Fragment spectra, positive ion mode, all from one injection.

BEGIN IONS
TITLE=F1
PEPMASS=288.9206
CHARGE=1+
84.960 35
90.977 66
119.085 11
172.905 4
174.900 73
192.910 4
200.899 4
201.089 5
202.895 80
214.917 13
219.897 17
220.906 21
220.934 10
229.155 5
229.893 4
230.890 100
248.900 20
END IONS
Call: Likely inorganic or metal-containing ion. It comes off at 1.1 min.

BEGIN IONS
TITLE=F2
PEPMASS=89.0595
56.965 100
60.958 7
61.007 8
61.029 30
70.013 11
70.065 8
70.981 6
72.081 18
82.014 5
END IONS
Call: Tentative composition C4H9O2+. May be an in-source fragment. Much of the strong signal is not assigned to this ion. It comes off at 1.2 min.

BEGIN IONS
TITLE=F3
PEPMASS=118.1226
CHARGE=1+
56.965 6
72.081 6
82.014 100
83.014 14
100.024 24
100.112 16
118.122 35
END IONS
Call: The ion is C6H16NO+. Much of the strong signal is not assigned to this ion. It comes off at 1.1 min.

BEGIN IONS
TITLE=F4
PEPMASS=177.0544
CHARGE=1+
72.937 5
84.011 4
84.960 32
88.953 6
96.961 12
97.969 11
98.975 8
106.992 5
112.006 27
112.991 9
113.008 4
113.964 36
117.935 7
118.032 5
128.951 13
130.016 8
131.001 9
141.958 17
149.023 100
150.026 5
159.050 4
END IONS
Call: Tentative composition C10H9O3+. A better scan would help confirm this. Much of the strong signal is not assigned to this ion. It comes off at 1.1 min.

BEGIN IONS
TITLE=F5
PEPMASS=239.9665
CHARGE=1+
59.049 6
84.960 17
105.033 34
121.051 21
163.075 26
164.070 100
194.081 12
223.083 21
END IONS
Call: Likely inorganic or metal-containing ion. A better scan would help confirm this. It comes off at 1.2 min.

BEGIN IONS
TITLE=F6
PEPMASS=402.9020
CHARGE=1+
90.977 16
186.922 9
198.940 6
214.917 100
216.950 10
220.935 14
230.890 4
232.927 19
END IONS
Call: Likely inorganic or metal-containing ion. It comes off at 1.1 min.

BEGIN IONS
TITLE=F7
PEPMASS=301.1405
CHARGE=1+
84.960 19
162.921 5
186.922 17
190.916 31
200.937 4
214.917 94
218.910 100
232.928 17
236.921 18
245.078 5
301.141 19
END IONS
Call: The ion is C16H22NaO4+. Another ion of the same compound would help confirm this. Much of the strong signal is not assigned to this ion. It comes off at 1.1 min.

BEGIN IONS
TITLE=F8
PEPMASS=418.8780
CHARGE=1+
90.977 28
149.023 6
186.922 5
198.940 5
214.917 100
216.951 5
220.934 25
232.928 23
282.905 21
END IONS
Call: Likely inorganic or metal-containing ion. It comes off at 1.1 min.

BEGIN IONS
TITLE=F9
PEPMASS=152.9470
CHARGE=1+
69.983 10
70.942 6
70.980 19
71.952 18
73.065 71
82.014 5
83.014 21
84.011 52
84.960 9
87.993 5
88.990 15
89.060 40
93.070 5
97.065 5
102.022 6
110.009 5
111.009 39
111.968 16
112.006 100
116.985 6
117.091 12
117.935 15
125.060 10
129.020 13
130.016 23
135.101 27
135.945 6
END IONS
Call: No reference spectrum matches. No confident formula. It comes off at 1.2 min.

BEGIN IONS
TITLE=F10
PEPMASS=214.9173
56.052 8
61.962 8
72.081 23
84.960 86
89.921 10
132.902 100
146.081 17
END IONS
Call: Likely inorganic or metal-containing ion. It comes off at 1.1 min.

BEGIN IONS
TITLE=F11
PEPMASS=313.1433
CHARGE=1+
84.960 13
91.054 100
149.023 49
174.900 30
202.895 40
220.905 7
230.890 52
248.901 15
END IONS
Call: Benzyl butyl phthalate, CCCCOC(=O)c1ccccc1C(=O)OCc1ccccc1 or a close isomer (C19H20O4, [M+H]+). Much of the strong signal is not assigned to this ion. It comes off at 1.2 min.

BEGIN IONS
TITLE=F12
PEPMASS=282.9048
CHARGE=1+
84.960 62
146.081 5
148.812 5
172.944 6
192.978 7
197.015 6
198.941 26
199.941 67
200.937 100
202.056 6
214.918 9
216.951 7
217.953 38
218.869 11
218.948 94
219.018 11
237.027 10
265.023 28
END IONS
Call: Likely inorganic or metal-containing ion. It comes off at 1.2 min.

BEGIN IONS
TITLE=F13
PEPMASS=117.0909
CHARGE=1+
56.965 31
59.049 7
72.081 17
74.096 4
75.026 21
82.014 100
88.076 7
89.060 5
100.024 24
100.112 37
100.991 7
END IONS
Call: Tentative composition C6H13O2+. A better scan would help confirm this. Much of the strong signal is not assigned to this ion. It comes off at 1.2 min.

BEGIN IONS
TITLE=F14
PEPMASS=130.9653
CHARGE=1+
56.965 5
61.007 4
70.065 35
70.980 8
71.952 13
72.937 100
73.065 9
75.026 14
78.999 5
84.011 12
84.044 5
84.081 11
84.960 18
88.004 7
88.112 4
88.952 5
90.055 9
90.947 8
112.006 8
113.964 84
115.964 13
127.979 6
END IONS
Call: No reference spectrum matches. No confident formula. Mass differences fit CH2O2 to 84.960. It comes off at 1.2 min.

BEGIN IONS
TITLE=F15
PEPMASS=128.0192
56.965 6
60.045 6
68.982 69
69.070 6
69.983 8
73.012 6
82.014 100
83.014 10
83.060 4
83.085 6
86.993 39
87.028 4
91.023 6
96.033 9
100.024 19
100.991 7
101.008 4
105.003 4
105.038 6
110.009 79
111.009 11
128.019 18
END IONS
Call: Reads as magnesium adduct ion (MgC3H6NO3+). It comes off at 1.2 min.

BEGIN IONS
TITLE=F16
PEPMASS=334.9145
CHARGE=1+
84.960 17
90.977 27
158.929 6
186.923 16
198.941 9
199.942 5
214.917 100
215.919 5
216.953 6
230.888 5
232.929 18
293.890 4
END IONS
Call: Likely inorganic or metal-containing ion. It comes off at 1.1 min.

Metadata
Listed for the study as a whole: Aspergillaceae sp., Meruliaceae sp.
MS platform: Q Exactive Plus
Preparation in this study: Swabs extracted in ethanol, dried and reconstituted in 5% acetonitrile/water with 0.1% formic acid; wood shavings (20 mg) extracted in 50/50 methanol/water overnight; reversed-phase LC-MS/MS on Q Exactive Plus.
Run details: extract: 50/50 methanol/water; material: unwetted wood shavings
Title: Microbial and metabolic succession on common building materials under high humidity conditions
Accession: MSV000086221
